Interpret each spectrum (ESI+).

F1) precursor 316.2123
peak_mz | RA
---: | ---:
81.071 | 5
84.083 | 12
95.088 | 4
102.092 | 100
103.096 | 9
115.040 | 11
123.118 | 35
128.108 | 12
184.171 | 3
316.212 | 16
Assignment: Ion C16H30NO5+, likely [M+H]+ of C16H29NO5; structure open. Class: Fatty Acyls. It comes off at 2.7 min.
Ranked candidates for C16H29NO5 [M+H]+: COC(=O)CCC(=O)OCCN1C(C)(C)CC(O)CC1(C)C (11%); CC1(C)CC(OC(=O)CCCC(=O)O)CC(C)(C)N1CCO (in silico) (3%); COC(=O)CCC(=O)OC1CC(C)(C)N(CCO)C(C)(C)C1 (in silico) (3%); not listed (83%)
Annotated peaks: 316.212 C16H30NO5+ precursor; 128.108 C7H14NO+ (C9H16O4 lost); 123.118 C9H15+ (C7H15NO5 lost); 115.040 C5H7O3+; 102.092 C5H12NO+; 81.071 C6H9+

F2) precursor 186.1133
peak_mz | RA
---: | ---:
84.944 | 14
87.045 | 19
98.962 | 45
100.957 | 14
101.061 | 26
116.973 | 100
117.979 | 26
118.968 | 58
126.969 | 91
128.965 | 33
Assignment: Ion formula probably C9H16NO3+. The call may need more than this one scan. Some main peaks are unassigned, so the spectrum may be mixed. It comes off at 12.3 min.

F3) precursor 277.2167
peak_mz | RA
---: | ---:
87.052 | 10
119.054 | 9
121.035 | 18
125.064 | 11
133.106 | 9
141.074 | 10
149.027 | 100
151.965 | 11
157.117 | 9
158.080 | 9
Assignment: Ion formula probably C18H29O2+. A better scan would help confirm this. Some main peaks are unassigned, so the spectrum may be mixed. It comes off at 8.0 min.

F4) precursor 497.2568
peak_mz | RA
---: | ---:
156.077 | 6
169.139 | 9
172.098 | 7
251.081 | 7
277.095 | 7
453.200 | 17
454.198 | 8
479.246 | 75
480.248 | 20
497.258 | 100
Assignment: Ion formula probably C23H37N4O8+. Another ion of the same compound would help confirm this. It comes off at 3.1 min.
Annotated peaks: 497.258 C23H37N4O8+ precursor; 479.246 C23H35N4O7+ (H2O lost); 453.200 C20H29N4O8+ (C3H8 lost); 277.095 C12H13N4O4+; 251.081 C15H11N2O2+; 172.098 C8H14NO3+; 156.077 C6H10N3O2+

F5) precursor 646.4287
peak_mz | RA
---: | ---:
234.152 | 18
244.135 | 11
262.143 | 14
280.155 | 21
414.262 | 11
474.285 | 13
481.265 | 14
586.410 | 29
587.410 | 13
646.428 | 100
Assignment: Ion C35H61NNaO8+, likely [M+Na]+ of C35H61NO8; structure open. A better scan would help confirm this. It comes off at 9.4 min.
Annotated peaks: 646.428 C35H61NNaO8+ precursor; 474.285 C25H41NNaO6+ (C10H20O2 lost); 414.262 C23H37NNaO4+; 244.135 C15H18NO2+; 234.152 C14H20NO2+

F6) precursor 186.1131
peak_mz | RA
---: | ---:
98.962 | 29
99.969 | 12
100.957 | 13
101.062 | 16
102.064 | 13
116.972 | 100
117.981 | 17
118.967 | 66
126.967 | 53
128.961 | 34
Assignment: Reads as inorganic or metal-containing ion. A better scan would help confirm this. It comes off at 11.2 min.

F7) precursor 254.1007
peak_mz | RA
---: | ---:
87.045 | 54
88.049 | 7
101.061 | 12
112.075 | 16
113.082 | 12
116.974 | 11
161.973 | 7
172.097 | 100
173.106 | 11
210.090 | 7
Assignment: Ion C10H17NNaO5+, likely [M+Na]+ of C10H17NO5; structure open. Class: Carboxylic acids and derivatives. A better scan would help confirm this. It comes off at 12.5 min.
Ranked candidates for C10H17NO5 [M+Na]+: 2-[acetyl(2-acetyloxyethyl)amino]ethyl acetate, CC(=O)OCCN(CCOC(C)=O)C(C)=O (37%); not listed (63%)
Annotated peaks: 172.097 C8H14NO3+ (C2H3NaO2 lost); 101.061 C5H9O2+ (C5H8NNaO3 lost); 87.045 C4H7O2+ (C6H10NNaO3 lost)

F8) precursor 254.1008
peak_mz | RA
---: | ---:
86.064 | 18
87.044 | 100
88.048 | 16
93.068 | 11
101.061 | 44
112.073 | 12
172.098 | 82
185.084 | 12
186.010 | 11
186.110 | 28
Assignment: Ion C10H17NNaO5+, likely [M+Na]+ of C10H17NO5; structure open. Class: Carboxylic acids and derivatives. A better scan would help confirm this. It comes off at 13.0 min.
Ranked candidates for C10H17NO5 [M+Na]+: 2-[acetyl(2-acetyloxyethyl)amino]ethyl acetate, CC(=O)OCCN(CCOC(C)=O)C(C)=O (37%); not listed (63%)
Annotated peaks: 172.098 C8H14NO3+ (C2H3NaO2 lost); 112.073 C4H11NNaO+ (C6H6O4 lost); 101.061 C5H9O2+ (C5H8NNaO3 lost); 87.044 C4H7O2+ (C6H10NNaO3 lost)

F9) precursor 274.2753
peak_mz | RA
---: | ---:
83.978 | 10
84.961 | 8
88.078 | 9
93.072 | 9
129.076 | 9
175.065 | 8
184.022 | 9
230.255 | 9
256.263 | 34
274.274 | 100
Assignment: Ion formula probably C16H36NO2+. It comes off at 5.3 min.

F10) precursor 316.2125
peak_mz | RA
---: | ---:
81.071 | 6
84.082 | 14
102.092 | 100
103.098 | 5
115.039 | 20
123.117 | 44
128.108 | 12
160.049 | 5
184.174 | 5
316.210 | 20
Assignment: Ion C16H30NO5+, likely [M+H]+ of C16H29NO5; structure open. It comes off at 2.7 min.
Ranked candidates for C16H29NO5 [M+H]+: COC(=O)CCC(=O)OCCN1C(C)(C)CC(O)CC1(C)C (11%); CC1(C)CC(OC(=O)CCCC(=O)O)CC(C)(C)N1CCO (in silico) (3%); COC(=O)CCC(=O)OC1CC(C)(C)N(CCO)C(C)(C)C1 (in silico) (3%); not listed (83%)
Annotated peaks: 316.210 C16H30NO5+ precursor; 128.108 C7H14NO+ (C9H16O4 lost); 123.117 C9H15+ (C7H15NO5 lost); 115.039 C5H7O3+; 102.092 C5H12NO+; 84.082 C5H10N+; 81.071 C6H9+

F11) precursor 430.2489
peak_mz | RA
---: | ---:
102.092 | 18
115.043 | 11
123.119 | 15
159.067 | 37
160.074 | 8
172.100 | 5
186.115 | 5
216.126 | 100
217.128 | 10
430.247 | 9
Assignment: [M+H]+ of C21H35NO8, probably COC(=O)CCC(=O)OCCN1C(C)(C)CC(OC(=O)CCC(=O)OC)CC1(C)C. It comes off at 3.5 min.
Ranked candidates for C21H35NO8 [M+H]+: COC(=O)CCC(=O)OCCN1C(C)(C)CC(OC(=O)CCC(=O)OC)CC1(C)C (74%); not listed (26%)
Annotated peaks: 430.247 C21H36NO8+ precursor; 216.126 C10H18NO4+; 159.067 C7H11O4+ (*CCOC(=O)CCC(=O)OC); 102.092 C5H12NO+

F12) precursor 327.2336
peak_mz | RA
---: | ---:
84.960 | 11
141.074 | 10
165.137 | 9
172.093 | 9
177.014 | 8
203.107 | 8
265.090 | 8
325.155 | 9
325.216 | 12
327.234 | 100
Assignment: Ion formula probably C22H31O2+. A better scan would help confirm this. It comes off at 7.3 min.

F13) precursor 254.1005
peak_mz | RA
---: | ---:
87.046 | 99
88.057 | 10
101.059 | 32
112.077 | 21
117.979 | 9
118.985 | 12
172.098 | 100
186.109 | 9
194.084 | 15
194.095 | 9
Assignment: [M+Na]+ of C10H17NO5; best candidate, uncertain: 2-[acetyl(2-acetyloxyethyl)amino]ethyl acetate, CC(=O)OCCN(CCOC(C)=O)C(C)=O. It comes off at 10.9 min.
Ranked candidates for C10H17NO5 [M+Na]+: 2-[acetyl(2-acetyloxyethyl)amino]ethyl acetate, CC(=O)OCCN(CCOC(C)=O)C(C)=O (58%); not listed (42%)
Annotated peaks: 172.098 C8H14NO3+ (C2H3NaO2 lost); 117.979 C2NO5+ (C8H17Na lost); 112.077 C6H10NO+ (C4H7NaO4 lost); 101.059 C5H9O2+ (C5H8NNaO3 lost); 87.046 C4H7O2+ (C6H10NNaO3 lost)

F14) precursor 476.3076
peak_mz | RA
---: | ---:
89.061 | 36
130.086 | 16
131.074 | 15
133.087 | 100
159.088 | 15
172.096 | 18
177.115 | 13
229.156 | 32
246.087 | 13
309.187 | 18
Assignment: [M+NH4]+ of C20H42O11, probably decaethylene glycol, OCCOCCOCCOCCOCCOCCOCCOCCOCCOCCO. It comes off at 3.2 min.

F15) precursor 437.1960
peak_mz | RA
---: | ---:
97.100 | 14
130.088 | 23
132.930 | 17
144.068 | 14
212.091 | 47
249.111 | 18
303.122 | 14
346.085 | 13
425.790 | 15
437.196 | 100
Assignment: Ion formula probably C24H30NaO6+. Another ion of the same compound would help confirm this. It comes off at 5.9 min.

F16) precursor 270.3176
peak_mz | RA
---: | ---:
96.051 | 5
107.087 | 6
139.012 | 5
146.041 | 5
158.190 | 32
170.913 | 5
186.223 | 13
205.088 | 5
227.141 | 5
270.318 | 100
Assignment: Ion formula probably C18H40N+. A better scan would help confirm this. It comes off at 6.2 min.

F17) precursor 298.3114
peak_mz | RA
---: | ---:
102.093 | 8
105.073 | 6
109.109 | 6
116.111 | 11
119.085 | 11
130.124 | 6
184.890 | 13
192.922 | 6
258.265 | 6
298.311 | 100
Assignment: Ion formula probably C19H40NO+. It comes off at 9.1 min.

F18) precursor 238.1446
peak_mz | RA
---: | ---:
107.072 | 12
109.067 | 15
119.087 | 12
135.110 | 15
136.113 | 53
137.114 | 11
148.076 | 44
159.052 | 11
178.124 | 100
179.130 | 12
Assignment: Ion formula probably C13H20NO3+. It comes off at 5.1 min.
Annotated peaks: 178.124 C11H16NO+ (C2H4O2 lost); 148.076 C9H10NO+ (C4H10O2 lost); 136.113 C9H14N+ (C4H6O3 lost); 119.087 C9H11+ (C4H9NO3 lost); 109.067 C7H9O+ (C6H11NO2 lost)

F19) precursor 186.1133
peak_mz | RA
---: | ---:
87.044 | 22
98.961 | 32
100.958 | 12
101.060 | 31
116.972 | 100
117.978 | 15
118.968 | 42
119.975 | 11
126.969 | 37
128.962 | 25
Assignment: Ion formula probably C9H16NO3+. The call may need more than this one scan. Some main peaks are unassigned, so the spectrum may be mixed. It comes off at 12.8 min.

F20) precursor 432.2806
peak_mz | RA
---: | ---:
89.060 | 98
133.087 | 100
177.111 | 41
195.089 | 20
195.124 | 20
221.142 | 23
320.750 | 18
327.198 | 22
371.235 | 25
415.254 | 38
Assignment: The ion is C18H42NO10+. A better scan would help confirm this. It comes off at 3.1 min.
Annotated peaks: 415.254 C18H39O10+ (NH3 lost); 327.198 C14H31O8+ (C4H11NO2 lost); 195.124 C8H19O5+; 177.111 C8H17O4+; 133.087 C6H13O3+; 89.060 C4H9O2+

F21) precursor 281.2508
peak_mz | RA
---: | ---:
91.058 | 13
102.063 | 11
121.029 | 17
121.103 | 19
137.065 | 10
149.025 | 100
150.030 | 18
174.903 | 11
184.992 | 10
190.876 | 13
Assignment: Ion formula probably C18H33O2+. A better scan would help confirm this. Some main peaks are unassigned, so the spectrum may be mixed. It comes off at 7.7 min.

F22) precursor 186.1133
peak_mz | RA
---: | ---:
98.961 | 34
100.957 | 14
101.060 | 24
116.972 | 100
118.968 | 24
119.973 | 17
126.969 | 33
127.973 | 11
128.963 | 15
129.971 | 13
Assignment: Ion formula probably C9H16NO3+. The call may need more than this one scan. Some main peaks are unassigned, so the spectrum may be mixed. It comes off at 11.8 min.

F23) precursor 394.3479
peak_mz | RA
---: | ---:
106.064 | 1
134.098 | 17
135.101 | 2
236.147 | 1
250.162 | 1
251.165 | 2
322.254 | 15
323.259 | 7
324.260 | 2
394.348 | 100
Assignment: [M+H]+ of C28H43N; best candidate, uncertain: DODPA, CC(C)(C)CC(C)(C)c1ccc(Nc2ccc(C(C)(C)CC(C)(C)C)cc2)cc1. Class: Benzene and substituted derivatives. It comes off at 10.2 min.
Ranked candidates for C28H43N [M+H]+: DODPA, CC(C)(C)CC(C)(C)c1ccc(Nc2ccc(C(C)(C)CC(C)(C)C)cc2)cc1 (70%); CCCCCC(C)(C)c1ccc(Nc2ccc(C(C)(C)CCCCC)cc2)cc1 (12%); CCC(C)(C)C(C)(C)c1ccc(Nc2ccc(C(C)(C)C(C)(C)CC)cc2)cc1 (4%); not listed (14%)
Annotated peaks: 394.348 C28H44N+ precursor; 322.254 C23H32N+ (C5H12 lost); 134.098 C9H12N+; 106.064 C7H8N+

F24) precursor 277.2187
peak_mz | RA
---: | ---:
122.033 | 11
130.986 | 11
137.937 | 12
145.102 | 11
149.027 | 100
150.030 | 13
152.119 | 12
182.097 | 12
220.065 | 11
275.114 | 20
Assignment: Ion formula probably C18H29O2+. A better scan would help confirm this. Some main peaks are unassigned, so the spectrum may be mixed. It comes off at 7.9 min.

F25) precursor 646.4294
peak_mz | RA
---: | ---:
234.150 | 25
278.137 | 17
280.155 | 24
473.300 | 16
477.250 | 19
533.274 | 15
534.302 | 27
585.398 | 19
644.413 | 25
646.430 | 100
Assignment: Ion formula probably C35H61NNaO8+. A better scan would help confirm this. It comes off at 9.3 min.
Annotated peaks: 646.430 C35H61NNaO8+ precursor; 534.302 C27H45NNaO8+ (C8H16 lost); 477.250 C24H38NaO8+ (C11H23N lost); 234.150 C14H20NO2+

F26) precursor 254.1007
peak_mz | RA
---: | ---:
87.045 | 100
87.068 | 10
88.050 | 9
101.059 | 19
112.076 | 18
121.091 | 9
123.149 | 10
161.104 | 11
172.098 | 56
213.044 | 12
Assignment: Ion C10H17NNaO5+, likely [M+Na]+ of C10H17NO5; structure open. Class: Carboxylic acids and derivatives. A better scan would help confirm this. It comes off at 10.3 min.
Ranked candidates for C10H17NO5 [M+Na]+: 2-[acetyl(2-acetyloxyethyl)amino]ethyl acetate, CC(=O)OCCN(CCOC(C)=O)C(C)=O (37%); not listed (63%)
Annotated peaks: 172.098 C8H14NO3+ (C2H3NaO2 lost); 112.076 C6H10NO+ (C4H7NaO4 lost); 101.059 C5H9O2+ (C5H8NNaO3 lost); 87.045 C4H7O2+ (C6H10NNaO3 lost)

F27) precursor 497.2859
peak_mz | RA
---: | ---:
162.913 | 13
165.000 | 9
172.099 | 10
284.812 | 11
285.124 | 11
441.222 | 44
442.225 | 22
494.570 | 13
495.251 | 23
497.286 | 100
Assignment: Losses from the precursor: C4H8 to 441.222. No confident formula. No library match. It comes off at 8.7 min.

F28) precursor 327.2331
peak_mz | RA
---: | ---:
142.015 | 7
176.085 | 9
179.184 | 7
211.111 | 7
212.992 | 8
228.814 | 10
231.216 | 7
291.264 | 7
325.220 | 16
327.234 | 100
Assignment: Ion formula probably C22H31O2+. A better scan would help confirm this. It comes off at 7.3 min.

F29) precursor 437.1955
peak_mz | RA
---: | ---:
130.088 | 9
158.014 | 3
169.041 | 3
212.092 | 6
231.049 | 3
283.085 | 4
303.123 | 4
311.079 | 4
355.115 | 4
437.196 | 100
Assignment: Ion formula probably C24H30NaO6+. Another ion of the same compound would help confirm this. It comes off at 5.9 min.

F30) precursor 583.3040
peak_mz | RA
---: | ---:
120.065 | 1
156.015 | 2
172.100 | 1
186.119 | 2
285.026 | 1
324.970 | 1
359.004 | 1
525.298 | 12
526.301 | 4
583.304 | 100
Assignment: Small ions: 120.065 C4H10NO3+. No confident formula. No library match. It comes off at 3.4 min.

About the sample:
Source given for the study: environmental samples
Instrument: maXis
Preparation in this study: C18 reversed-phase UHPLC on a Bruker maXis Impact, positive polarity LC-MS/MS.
Material: bacterial isolate
Setting: cave
Study: Cave Bacteria Metabolic Profiling
